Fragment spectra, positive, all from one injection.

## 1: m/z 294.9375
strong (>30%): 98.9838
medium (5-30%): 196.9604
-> Ion formula probably C5H6NaO9P2+. Estimated probability 0.70.
Fragment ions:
  196.9604 = C5H3NaO5P+

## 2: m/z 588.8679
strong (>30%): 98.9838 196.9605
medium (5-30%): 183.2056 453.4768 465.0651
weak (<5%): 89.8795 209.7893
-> Reads as inorganic or metal-containing ion. Estimated probability 0.65.

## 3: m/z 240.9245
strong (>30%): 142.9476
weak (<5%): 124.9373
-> Reads as inorganic or metal-containing ion. Estimated probability 0.65.

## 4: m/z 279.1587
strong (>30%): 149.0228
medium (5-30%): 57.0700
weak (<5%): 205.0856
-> [M+H]+ of C16H22O4; a weak lead is Dibutyl phthalate, CCCCOC(=O)c1ccccc1C(=O)OCCCC or something close to it. Class: Benzene and substituted derivatives. Estimated probability 0.55.
Possible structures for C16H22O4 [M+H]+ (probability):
  Dibutyl phthalate, CCCCOC(=O)c1ccccc1C(=O)OCCCC, p=55%
  Diisobutyl phthalate, CC(C)COC(=O)c1ccccc1C(=O)OCC(C)C, p=11%
  none of these, p=34%
Fragment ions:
  57.0700 = C4H9+
  149.0228 = C8H5O3+

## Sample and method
Sample origin: Homo sapiens
Mass spectrometer: Thermo Q Exactive Orbitrap
Genotype: empty vector control
Material: prostate cancer cells
Strain: CWR22res
Extract: butanol-methanol 1:1
Sample: condition: CWR22res_EV; chromatography: Reversed phase; Acquity CSH C18 (100 x 2.1mm, 1.7um)
Project: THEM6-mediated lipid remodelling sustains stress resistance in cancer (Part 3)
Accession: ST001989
